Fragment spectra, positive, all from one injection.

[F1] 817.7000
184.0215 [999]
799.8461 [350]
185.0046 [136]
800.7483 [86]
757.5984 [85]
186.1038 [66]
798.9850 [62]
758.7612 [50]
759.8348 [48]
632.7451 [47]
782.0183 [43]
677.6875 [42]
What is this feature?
Tentative composition C47H96N2O6P+. What was isolated is the M+2 isotope of that ion. Eluted at 79.9 min.

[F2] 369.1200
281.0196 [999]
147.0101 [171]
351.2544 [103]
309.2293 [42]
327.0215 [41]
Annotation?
Likely siloxane background ion. A better scan would help confirm this. Eluted at 81.1 min.

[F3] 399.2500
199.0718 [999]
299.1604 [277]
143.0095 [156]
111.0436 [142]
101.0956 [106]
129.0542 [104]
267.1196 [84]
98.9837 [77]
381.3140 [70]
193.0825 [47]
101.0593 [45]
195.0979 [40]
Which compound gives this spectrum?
Likely Tri(butoxyethyl)phosphate, CCCCOCCOP(=O)(OCCOCCCC)OCCOCCCC or a close isomer (C18H39O7P, [M+H]+). Class: Organic phosphoric acids and derivatives. Eluted at 83.8 min.
Ranked candidates for C18H39O7P [M+H]+: Tri(butoxyethyl)phosphate, CCCCOCCOP(=O)(OCCOCCCC)OCCOCCCC, p=0.44 | none of these, p=0.56
Peak assignments: 98.9837 H4O4P+ | 101.0593 C5H9O2+ | 101.0956 C6H13O+ | 111.0436 C6H7O2+ | 129.0542 C6H9O3+ | 143.0095 C2H8O5P+ | 199.0718 C6H16O5P+ | 299.1604 C12H28O6P+

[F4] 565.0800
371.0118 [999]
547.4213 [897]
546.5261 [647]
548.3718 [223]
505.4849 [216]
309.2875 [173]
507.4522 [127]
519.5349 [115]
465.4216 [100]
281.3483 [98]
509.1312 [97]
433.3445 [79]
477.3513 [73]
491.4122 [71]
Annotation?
Tentative composition C16H27N2O16P2+. Eluted at 79.7 min.

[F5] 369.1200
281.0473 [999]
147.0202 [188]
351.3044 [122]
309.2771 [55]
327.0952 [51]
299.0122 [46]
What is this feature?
Likely siloxane background ion. A better scan would help confirm this. Eluted at 84.6 min.

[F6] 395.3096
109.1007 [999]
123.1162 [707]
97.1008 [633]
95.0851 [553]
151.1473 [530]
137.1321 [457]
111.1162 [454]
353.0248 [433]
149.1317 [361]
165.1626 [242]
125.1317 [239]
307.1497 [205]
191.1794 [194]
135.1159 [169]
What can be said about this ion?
Fragments with one fitting formula: 165.1626 C12H21+, 151.1473 C11H19+, 149.1317 C11H17+, 137.1321 C10H17+, 135.1159 C10H15+, 125.1317 C9H17+, 123.1162 C9H15+, 111.1162 C8H15+, 109.1007 C8H13+, 97.1008 C7H13+, 95.0851 C7H11+. Eluted at 84.0 min.

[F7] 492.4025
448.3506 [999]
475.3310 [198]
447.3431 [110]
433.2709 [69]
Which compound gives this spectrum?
Candidate ion formulas, none certain: C30H54NO4+ (score 0.49, explains 51%). Eluted at 82.6 min.

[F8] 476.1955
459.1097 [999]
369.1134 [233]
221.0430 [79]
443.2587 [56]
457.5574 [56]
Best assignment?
Likely siloxane background ion. A better scan would help confirm this. Eluted at 84.2 min.

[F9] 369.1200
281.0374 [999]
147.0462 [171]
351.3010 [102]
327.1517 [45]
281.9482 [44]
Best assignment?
Likely siloxane background ion. A better scan would help confirm this. Eluted at 80.0 min.

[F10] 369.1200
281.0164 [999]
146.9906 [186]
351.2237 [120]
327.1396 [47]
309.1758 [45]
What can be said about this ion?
Likely siloxane background ion. A better scan would help confirm this. Eluted at 78.9 min.

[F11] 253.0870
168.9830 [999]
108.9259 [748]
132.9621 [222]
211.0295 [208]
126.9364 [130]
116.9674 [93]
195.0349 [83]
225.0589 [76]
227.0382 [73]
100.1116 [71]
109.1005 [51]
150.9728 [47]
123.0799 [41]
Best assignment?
Fragments with one fitting formula: 109.1005 C8H13+. Eluted at 80.2 min.

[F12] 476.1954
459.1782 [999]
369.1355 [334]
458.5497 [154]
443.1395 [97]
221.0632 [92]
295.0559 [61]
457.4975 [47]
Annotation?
Likely siloxane background ion. A better scan would help confirm this. Eluted at 82.9 min.

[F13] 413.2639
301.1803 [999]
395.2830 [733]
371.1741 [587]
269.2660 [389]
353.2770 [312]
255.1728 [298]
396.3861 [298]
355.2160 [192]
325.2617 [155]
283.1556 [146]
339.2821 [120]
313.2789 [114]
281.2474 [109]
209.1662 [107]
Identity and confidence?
Tentative composition C24H38NaO4+. Eluted at 82.6 min.

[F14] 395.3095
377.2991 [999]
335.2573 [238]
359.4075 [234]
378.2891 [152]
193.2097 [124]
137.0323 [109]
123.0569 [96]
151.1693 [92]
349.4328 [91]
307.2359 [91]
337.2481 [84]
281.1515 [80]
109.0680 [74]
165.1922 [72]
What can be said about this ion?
Losses from the precursor: H2O to 377.2991. Candidate ion formulas, none certain: C19H43N2O6+ (score 0.24, explains 23%). Eluted at 80.6 min.

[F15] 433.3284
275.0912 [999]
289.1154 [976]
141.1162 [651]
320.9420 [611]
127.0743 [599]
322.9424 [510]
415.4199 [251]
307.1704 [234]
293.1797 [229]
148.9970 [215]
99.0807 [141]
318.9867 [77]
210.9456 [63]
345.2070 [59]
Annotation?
Tentative composition C27H45O4+. Much of the strong signal is not assigned to this ion. Eluted at 79.7 min.

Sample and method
Source: Mus musculus
MS platform: LTQ Orbitrap Velos
Preparation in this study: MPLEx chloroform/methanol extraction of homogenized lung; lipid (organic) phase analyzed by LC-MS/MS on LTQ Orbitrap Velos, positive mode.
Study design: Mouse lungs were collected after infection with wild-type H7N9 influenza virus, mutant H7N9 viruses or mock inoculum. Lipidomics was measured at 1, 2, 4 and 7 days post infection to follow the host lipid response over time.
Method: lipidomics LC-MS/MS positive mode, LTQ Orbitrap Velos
Material: lung
Time: 7 days
Dataset: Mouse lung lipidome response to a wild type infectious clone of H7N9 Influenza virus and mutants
Tags: omics, lipidomics, H7N9
